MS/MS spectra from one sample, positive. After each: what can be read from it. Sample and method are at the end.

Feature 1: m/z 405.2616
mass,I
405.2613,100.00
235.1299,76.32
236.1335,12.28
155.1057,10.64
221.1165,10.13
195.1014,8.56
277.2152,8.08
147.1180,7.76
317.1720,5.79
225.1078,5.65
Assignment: Assigned ions: 317.1720 C17H26NaO4+, 235.1299 C12H20NaO3+, 221.1165 C13H17O3+, 195.1014 C11H15O3+, 155.1057 C9H15O2+. Best ion formula, uncertain: C22H38NaO5+. Confidence 0.68. RT = 3.6 min.
Chance of each structure for C22H38O5 [M+Na]+: Unoprostone, CCCCCCCC(=O)CCC1C(O)CC(O)C1CC=CCCCC(=O)O, p=0.26; other, p=0.74

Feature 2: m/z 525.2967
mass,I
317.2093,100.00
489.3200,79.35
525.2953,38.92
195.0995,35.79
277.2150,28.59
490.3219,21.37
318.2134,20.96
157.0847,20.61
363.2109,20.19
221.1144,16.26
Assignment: Precursor loses HCl to 489.3200. RT = 3.6 min

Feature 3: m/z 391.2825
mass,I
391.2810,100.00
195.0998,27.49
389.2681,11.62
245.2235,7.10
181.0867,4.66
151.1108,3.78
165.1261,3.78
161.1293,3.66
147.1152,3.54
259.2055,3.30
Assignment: Best ion formula, uncertain: C22H40NaO4+. RT = 3.7 min

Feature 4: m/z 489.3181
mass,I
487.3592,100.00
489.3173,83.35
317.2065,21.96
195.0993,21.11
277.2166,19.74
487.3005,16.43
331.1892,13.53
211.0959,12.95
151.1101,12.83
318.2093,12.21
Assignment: Unassigned. RT = 3.8 min

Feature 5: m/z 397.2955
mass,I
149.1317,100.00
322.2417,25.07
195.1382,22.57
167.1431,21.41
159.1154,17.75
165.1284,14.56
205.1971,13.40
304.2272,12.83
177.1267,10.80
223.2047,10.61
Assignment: Best ion formula, uncertain: C23H41O5+. Confidence 0.79. RT = 3.8 min

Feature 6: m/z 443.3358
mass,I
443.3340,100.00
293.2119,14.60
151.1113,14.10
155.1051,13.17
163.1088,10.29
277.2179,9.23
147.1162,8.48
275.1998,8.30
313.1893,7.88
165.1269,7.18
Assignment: No confident match or formula. RT = 3.9 min

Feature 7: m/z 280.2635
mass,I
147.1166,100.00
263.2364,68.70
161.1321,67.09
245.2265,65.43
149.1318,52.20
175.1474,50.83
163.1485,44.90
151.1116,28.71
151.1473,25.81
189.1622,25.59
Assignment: A weak lead: FA 18:2 amide, C18H33NO, [M+H]+. Confidence 0.58. RT = 3.9 min

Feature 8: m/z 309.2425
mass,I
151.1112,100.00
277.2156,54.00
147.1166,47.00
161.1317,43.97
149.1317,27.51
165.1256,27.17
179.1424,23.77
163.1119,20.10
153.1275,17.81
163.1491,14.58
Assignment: A weak lead: FA 18:3;O methyl ester, C19H32O3, [M+H]+. Confidence 0.50. RT = 4.0 min

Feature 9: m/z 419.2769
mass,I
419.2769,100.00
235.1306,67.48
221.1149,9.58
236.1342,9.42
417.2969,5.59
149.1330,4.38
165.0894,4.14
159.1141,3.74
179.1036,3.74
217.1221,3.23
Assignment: Assigned ions: 235.1306 C12H20NaO3+, 221.1149 C11H18NaO3+, 217.1221 C14H17O2+, 179.1036 C9H16NaO2+. Best ion formula, uncertain: C23H40NaO5+. Confidence 0.82. RT = 4.0 min

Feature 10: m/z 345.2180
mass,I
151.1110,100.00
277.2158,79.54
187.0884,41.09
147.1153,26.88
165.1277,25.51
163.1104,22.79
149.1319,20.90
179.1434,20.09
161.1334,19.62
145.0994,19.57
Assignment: Unknown. RT = 4.0 min

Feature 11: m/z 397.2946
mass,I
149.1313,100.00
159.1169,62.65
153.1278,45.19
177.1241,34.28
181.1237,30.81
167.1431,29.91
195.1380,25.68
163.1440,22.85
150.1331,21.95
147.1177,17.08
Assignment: Peaks explained: 195.1380 C12H19O2+, 167.1431 C11H19O+. Likely formula C23H40O5 ([M+H]+, ion C23H41O5+). RT = 4.0 min

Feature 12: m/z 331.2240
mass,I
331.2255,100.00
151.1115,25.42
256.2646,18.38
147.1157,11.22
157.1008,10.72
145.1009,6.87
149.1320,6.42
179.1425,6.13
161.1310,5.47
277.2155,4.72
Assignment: Not annotated. RT = 4.0 min

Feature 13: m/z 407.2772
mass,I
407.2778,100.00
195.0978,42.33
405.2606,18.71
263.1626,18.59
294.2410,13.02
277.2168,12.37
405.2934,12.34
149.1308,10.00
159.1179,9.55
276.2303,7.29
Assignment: No annotation. RT = 4.1 min

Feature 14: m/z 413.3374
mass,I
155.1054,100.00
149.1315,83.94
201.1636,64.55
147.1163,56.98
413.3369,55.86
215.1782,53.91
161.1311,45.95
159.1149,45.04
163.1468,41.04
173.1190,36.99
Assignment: Not annotated. RT = 4.1 min

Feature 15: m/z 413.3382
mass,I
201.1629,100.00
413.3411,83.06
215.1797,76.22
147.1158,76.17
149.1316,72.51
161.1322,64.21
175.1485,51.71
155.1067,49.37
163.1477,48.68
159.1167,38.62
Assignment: Ranked ion formulas (unconfirmed): C23H45N2O4+ 0.68. The first would be C23H44N2O4 as [M+H]+. Low-mass fragments fit 155.1067 C9H15O2+. RT = 4.2 min

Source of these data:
Acquired on: maXis
Preparation in this study: Chemically synthesized acyl ester mixtures; LC-MS/MS on Bruker maXis HD Q-ToF, Kinetex polar C18 column, water/acetonitrile with 0.1% formic acid gradient, positive mode.
Material: synthetic acyl ester mixture with fatty acid C18:2
Run type: standard
Method: LC-MS/MS, maXis Q-ToF, positive mode
Project: Synthetic mixtures of acyl esters
Tags: acyl esters, lipid
MassIVE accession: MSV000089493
